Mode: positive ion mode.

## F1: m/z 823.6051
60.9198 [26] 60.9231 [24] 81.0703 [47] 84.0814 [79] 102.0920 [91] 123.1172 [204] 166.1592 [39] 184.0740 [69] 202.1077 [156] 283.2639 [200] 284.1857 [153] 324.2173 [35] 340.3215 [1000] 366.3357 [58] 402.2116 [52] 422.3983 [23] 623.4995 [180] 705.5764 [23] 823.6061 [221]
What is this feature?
Low-mass fragments fit 123.1172 C9H15+, 102.0920 C5H12NO+, 84.0814 C5H10N+. Formula: undetermined. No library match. Retention 7.3 min.

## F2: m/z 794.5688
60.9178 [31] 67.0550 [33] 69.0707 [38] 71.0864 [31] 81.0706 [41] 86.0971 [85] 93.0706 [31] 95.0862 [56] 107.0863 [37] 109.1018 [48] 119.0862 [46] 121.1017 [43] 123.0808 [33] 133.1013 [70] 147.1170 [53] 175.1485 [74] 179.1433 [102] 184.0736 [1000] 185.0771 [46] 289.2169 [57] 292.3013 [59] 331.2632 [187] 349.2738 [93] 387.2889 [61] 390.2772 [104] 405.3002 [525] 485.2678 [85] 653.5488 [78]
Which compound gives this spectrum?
Ion formula probably C45H81NO8P+. Retention 7.7 min.
Assigned peaks: m/z 485.2678 C25H42O7P+; m/z 390.2772 C20H41NO4P+; m/z 292.3013 C20H38N+; m/z 289.2169 C19H29O2+; m/z 184.0736 C5H15NO4P+; m/z 179.1433 C12H19O+; m/z 175.1485 C13H19+; m/z 147.1170 C11H15+; m/z 133.1013 C10H13+; m/z 121.1017 C9H13+; m/z 119.0862 C9H11+; m/z 109.1018 C8H13+; m/z 95.0862 C7H11+; m/z 86.0971 C5H12N+; m/z 81.0706 C6H9+

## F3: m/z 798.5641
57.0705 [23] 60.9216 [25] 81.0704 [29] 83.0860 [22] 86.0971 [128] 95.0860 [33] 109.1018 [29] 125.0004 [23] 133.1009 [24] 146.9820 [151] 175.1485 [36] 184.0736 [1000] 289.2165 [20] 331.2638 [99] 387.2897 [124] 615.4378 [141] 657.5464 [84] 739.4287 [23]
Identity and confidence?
Ion formula probably C44H81NO9P+. Retention 7.6 min.
Assigned peaks: m/z 657.5464 C42H73O5+; m/z 331.2638 C22H35O2+; m/z 184.0736 C5H15NO4P+; m/z 86.0971 C5H12N+

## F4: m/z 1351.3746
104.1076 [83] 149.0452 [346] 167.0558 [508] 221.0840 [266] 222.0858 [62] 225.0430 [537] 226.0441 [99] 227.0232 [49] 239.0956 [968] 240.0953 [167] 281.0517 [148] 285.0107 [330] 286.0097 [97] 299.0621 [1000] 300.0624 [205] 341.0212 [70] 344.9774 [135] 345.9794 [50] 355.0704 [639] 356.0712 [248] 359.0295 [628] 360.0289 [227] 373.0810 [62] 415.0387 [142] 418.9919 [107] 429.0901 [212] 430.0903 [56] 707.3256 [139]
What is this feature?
Low-mass fragments fit 149.0452 C5H9O5+, 104.1076 C5H14NO+. Formula: undetermined. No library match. Retention 3.9 min.

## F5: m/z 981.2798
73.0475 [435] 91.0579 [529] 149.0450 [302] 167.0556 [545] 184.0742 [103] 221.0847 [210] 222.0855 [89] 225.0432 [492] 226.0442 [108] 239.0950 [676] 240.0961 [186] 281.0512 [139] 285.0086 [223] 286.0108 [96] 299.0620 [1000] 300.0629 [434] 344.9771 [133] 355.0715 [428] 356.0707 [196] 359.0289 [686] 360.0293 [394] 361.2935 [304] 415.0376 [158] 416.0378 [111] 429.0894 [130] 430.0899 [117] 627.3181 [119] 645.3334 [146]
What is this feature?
Low-mass fragments fit 149.0450 C5H9O5+. Formula: undetermined. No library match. Retention 3.8 min.

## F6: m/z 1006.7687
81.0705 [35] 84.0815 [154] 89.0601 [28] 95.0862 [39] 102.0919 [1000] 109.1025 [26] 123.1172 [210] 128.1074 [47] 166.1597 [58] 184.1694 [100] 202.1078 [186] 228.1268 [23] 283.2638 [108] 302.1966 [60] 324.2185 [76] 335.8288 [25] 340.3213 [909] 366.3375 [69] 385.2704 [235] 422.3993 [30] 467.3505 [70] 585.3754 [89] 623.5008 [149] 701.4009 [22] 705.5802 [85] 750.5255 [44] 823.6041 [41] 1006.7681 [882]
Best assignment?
Low-mass fragments fit 166.1597 C11H20N+, 123.1172 C9H15+, 102.0919 C5H12NO+, 84.0815 C5H10N+. Often a marker: 84.0815 (lysine or pipecolate immonium); isomers are possible. Formula: undetermined. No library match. Retention 6.8 min.

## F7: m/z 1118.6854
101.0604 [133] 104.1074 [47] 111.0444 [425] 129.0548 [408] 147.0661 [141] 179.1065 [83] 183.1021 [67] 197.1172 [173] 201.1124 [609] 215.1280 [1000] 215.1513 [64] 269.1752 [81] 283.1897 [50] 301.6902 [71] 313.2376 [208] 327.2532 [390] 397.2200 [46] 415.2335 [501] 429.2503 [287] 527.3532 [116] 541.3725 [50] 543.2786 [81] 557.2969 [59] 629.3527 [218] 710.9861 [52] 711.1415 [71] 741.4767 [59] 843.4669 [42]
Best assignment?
Low-mass fragments fit 147.0661 C6H11O4+, 129.0548 C6H9O3+, 111.0444 C6H7O2+, 101.0604 C5H9O2+. Formula: undetermined. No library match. Retention 4.0 min.

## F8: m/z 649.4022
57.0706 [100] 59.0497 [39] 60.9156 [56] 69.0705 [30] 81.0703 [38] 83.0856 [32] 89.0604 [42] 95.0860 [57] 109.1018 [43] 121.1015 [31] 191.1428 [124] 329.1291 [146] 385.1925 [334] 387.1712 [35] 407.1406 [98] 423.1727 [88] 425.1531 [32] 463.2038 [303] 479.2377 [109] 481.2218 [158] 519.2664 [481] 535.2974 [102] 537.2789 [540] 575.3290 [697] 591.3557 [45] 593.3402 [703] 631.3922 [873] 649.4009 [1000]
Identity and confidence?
Losses from the precursor: H2O to 631.3922, C4H8 to 593.3402. Low-mass fragments fit 95.0860 C7H11+, 57.0706 C4H9+. Tentative formulas, best first: C42H53N2O4+ 0.45. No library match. Retention 5.7 min.

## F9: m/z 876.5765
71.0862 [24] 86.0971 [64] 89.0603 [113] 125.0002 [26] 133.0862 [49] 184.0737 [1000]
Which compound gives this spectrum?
Low-mass fragments fit 89.0603 C4H9O2+, 86.0971 C5H12N+. Formula: undetermined. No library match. Retention 5.2 min.

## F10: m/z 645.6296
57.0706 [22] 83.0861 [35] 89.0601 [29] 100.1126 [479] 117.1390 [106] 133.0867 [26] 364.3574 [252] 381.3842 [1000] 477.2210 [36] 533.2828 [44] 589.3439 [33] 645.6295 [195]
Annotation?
Ion C42H81N2O2+, likely [M+H]+ of C42H80N2O2; structure open. Retention 5.8 min.

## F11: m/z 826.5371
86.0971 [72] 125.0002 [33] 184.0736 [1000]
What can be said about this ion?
Probably PC 40:10, C48H76NO8P, as [M+H]+. This scan alone may not settle the call. Retention 8.1 min.
Assigned peaks: m/z 184.0736 C5H15NO4P+; m/z 86.0971 C5H12N+

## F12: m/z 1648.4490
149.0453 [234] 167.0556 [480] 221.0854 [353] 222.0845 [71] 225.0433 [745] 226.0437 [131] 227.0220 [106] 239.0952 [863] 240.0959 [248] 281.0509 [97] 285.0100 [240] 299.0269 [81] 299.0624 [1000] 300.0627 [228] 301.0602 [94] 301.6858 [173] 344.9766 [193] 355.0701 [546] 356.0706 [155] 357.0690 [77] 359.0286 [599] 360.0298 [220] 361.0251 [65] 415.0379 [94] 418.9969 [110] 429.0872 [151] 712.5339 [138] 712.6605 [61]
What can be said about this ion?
Likely siloxane background ion. Retention 7.0 min.

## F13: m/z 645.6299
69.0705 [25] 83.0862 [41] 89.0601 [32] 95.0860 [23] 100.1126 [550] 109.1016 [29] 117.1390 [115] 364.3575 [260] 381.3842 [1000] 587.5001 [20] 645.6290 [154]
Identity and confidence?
Ion C42H81N2O2+, likely [M+H]+ of C42H80N2O2; structure open. Retention 7.1 min.

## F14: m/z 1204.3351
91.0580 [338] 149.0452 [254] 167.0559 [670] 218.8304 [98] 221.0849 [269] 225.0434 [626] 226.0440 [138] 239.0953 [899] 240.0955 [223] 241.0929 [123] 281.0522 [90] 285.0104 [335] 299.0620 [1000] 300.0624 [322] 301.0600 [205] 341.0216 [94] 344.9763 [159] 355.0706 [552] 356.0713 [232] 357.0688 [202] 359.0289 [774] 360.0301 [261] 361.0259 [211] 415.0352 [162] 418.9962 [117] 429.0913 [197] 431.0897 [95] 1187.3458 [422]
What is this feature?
Likely siloxane background ion. Retention 5.1 min.

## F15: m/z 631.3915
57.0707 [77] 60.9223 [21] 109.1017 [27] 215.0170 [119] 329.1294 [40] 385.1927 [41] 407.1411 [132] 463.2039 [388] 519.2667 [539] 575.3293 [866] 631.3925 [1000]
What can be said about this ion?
Losses from the precursor: C4H8 to 575.3293. Low-mass fragments fit 57.0707 C4H9+. Formula: undetermined. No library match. Retention 6.2 min.

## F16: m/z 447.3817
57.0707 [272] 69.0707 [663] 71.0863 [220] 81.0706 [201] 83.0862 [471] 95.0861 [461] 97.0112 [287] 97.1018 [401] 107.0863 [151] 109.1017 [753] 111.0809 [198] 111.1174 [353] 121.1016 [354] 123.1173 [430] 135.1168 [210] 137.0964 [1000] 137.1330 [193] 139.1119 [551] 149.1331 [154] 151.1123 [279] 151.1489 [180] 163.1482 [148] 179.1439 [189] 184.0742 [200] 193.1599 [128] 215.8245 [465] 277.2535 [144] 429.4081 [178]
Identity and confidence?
Low-mass fragments fit 151.1489 C11H19+, 151.1123 C10H15O+, 149.1331 C11H17+, 139.1119 C9H15O+, 137.1330 C10H17+, 137.0964 C9H13O+, 123.1173 C9H15+, 121.1016 C9H13+, 111.1174 C8H15+, 111.0809 C7H11O+, 109.1017 C8H13+, 107.0863 C8H11+, 97.1018 C7H13+, 95.0861 C7H11+, 83.0862 C6H11+, 81.0706 C6H9+, 71.0863 C5H11+, 69.0707 C5H9+, 57.0707 C4H9+. Tentative formulas, best first: C27H52NaO3+ 0.10. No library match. Retention 5.9 min.

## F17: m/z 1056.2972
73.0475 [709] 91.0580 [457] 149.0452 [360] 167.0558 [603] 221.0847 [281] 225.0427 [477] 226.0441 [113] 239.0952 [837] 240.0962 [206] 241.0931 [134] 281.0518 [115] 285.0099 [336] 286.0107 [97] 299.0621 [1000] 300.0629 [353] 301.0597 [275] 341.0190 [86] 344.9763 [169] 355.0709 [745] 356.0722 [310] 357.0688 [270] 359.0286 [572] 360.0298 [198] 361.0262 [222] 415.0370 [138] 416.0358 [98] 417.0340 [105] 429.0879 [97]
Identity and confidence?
Low-mass fragments fit 149.0452 C5H9O5+. Formula: undetermined. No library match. Retention 6.2 min.

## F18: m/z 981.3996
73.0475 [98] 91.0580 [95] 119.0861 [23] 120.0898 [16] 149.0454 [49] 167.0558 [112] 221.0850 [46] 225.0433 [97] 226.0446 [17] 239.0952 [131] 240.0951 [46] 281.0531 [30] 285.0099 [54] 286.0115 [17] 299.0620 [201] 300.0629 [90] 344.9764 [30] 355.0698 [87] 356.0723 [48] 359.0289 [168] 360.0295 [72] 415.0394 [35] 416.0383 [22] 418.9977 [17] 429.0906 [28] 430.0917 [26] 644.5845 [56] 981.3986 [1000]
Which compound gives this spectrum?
Low-mass fragments fit 149.0454 C5H9O5+, 119.0861 C9H11+. Formula: undetermined. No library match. Retention 7.5 min.

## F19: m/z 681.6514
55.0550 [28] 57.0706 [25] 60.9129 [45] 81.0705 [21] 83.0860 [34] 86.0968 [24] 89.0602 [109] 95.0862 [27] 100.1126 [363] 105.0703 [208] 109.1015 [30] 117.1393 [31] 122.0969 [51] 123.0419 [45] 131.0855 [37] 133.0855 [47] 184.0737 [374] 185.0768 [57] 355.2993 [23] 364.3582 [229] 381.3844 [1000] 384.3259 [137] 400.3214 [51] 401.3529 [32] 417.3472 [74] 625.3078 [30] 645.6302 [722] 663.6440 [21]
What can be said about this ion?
Low-mass fragments fit 122.0969 C8H12N+, 105.0703 C8H9+, 100.1126 C6H14N+, 89.0602 C4H9O2+. Formula: undetermined. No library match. Retention 4.5 min.

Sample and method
Organism or sample type: Danio rerio
MS platform: Thermo Q Exactive HF-X Orbitrap
Sample: material: muscle; time: 4 weeks; method: reversed phase C18, positive/negative switching, lipidomics; genotype: wild type; chromatography: Reversed phase; ACQUITY UPLC BEH C18 (100 x 2.1mm,1.7um)
Title: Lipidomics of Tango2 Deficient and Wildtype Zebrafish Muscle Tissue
